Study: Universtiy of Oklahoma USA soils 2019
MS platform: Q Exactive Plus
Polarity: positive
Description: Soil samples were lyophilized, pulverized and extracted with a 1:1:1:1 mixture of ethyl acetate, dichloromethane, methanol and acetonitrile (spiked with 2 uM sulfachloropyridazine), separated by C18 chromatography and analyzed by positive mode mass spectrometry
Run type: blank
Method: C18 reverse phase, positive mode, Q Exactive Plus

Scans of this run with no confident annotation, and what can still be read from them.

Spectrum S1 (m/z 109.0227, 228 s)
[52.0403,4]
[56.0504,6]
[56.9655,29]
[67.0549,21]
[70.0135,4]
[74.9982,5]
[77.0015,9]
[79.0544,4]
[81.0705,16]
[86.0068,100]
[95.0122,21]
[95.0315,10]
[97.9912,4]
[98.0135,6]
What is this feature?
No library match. No confident formula.

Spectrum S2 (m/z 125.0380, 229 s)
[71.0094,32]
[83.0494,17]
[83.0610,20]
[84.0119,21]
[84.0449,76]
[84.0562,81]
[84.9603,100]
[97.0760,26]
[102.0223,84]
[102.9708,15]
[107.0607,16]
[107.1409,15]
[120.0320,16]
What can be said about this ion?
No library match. No confident formula.

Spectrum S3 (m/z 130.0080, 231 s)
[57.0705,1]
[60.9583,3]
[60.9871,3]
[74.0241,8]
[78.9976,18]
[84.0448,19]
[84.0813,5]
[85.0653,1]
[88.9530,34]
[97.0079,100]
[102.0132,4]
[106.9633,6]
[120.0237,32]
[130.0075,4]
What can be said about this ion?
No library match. No confident formula.

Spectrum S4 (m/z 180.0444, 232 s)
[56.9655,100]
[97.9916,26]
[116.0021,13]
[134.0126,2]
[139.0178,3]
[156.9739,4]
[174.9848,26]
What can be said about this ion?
Probably not a sample metabolite as such: calcium adduct ion, CaC6H10N3O+. Confidence 0.59.

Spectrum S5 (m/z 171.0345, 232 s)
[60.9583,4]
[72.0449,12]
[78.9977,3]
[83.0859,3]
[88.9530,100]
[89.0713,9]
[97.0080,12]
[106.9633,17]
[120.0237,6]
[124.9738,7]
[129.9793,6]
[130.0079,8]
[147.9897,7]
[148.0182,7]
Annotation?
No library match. No confident formula.

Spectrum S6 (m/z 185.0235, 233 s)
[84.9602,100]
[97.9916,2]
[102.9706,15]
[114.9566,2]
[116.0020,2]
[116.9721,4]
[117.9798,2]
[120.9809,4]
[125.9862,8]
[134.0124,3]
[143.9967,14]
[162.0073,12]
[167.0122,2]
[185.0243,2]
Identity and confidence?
Probably not a sample metabolite as such: calcium adduct ion, CaC5H9N2O3+. Confidence 0.93.

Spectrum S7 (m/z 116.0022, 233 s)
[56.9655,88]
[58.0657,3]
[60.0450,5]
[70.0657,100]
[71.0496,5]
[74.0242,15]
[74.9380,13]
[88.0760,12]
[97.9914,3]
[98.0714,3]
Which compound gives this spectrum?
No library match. No confident formula.

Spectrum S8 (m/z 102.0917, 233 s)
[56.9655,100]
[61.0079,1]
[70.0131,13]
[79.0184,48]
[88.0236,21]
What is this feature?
Ion formula probably C5H12NO+. This ion alone may not settle the call. Some main peaks are unassigned, so the spectrum may be mixed.

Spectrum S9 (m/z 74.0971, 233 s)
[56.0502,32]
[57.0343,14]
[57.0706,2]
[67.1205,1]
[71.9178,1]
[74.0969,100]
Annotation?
Ion formula probably C4H12N+.

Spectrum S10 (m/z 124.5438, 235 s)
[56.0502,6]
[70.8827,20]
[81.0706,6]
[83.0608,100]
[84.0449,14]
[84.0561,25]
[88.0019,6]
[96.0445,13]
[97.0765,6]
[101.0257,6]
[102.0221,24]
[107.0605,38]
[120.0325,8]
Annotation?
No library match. No confident formula.

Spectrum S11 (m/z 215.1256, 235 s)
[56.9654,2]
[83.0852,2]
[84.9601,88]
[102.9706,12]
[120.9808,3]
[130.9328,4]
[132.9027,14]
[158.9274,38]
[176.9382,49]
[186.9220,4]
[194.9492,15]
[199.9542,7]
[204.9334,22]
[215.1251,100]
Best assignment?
Likely inorganic or metal-containing ion. Confidence 0.80.

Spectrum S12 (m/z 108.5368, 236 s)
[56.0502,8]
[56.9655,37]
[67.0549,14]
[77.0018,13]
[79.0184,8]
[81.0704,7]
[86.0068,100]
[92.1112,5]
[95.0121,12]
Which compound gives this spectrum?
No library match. No confident formula.

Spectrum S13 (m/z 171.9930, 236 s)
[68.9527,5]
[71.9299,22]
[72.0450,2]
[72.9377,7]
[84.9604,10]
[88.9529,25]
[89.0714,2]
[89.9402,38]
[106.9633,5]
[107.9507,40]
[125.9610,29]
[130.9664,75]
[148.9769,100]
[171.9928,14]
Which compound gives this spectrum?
Likely inorganic or metal-containing ion. Confidence 0.80.

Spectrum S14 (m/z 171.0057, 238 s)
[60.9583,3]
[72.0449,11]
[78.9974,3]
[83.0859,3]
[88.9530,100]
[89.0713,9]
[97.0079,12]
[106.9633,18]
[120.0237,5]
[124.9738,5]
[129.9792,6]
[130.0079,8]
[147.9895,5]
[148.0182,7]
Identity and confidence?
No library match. No confident formula.

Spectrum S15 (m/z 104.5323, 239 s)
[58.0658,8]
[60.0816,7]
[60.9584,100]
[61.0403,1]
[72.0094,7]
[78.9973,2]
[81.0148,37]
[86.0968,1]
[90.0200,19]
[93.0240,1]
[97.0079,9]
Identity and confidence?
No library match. No confident formula.

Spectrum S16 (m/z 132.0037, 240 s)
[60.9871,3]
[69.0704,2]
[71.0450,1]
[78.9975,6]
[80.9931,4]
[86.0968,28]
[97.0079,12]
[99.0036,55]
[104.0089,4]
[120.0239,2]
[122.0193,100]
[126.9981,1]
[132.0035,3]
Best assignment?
Probably not a sample metabolite as such: magnesium adduct ion, MgC4H5O2Na+. Confidence 0.94.

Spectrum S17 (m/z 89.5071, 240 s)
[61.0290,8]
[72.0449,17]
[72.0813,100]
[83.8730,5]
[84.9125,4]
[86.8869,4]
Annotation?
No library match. No confident formula.

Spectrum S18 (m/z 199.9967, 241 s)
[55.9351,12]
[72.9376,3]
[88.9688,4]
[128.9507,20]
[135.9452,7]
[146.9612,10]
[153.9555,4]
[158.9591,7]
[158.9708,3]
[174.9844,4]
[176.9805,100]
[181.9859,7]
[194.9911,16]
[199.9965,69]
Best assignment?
Likely inorganic or metal-containing ion. Confidence 0.80.

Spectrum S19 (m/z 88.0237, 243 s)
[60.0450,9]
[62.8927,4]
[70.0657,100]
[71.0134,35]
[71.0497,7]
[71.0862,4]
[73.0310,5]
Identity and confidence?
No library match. No confident formula.

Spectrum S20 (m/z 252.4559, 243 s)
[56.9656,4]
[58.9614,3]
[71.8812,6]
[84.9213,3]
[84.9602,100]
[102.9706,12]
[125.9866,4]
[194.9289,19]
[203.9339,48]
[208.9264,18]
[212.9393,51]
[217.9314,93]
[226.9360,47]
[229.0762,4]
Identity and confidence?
Likely inorganic or metal-containing ion. Confidence 0.80.

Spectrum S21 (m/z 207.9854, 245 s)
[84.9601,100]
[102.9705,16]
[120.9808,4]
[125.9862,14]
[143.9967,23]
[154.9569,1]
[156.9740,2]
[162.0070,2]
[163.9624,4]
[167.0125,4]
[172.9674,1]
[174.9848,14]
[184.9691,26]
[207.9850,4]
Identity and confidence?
Likely inorganic or metal-containing ion. Confidence 0.80.

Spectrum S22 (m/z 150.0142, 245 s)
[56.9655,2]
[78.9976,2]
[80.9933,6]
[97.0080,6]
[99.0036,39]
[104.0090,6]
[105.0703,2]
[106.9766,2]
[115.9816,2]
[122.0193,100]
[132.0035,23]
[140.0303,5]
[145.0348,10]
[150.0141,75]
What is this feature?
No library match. No confident formula. Mass differences fit H2O to 132.0035, CO to 122.0193.

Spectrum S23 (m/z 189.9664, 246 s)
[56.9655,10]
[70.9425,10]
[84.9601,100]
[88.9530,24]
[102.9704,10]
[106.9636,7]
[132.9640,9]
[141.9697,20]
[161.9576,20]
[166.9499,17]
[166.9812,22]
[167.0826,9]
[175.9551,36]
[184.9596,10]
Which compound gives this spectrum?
Likely inorganic or metal-containing ion. Confidence 0.80.

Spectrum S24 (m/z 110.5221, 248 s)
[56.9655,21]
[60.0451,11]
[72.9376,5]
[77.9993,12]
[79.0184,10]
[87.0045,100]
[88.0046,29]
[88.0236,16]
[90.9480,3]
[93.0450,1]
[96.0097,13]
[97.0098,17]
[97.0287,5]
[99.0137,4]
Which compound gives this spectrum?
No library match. No confident formula.

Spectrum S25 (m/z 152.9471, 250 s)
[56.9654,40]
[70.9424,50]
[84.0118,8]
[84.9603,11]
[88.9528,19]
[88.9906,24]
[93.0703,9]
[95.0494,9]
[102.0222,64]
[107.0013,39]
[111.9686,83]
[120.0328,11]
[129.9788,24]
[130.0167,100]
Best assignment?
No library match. No confident formula.

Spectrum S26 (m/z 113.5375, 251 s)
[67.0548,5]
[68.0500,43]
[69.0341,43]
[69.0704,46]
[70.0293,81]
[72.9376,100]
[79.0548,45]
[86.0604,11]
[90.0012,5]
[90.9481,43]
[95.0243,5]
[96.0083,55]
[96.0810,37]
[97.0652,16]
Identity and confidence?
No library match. No confident formula.

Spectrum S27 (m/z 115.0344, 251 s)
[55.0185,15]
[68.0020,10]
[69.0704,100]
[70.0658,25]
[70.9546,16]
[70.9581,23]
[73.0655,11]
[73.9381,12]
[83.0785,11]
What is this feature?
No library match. No confident formula.

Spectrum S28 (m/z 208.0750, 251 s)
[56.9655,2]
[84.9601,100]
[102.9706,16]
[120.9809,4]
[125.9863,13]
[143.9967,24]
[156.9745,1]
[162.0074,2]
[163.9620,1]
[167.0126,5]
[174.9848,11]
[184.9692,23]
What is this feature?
Probably not a sample metabolite as such: calcium adduct ion, CaC8H17O2Na+. Confidence 0.73.

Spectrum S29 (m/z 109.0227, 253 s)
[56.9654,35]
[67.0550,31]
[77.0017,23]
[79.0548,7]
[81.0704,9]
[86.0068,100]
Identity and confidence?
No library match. No confident formula.
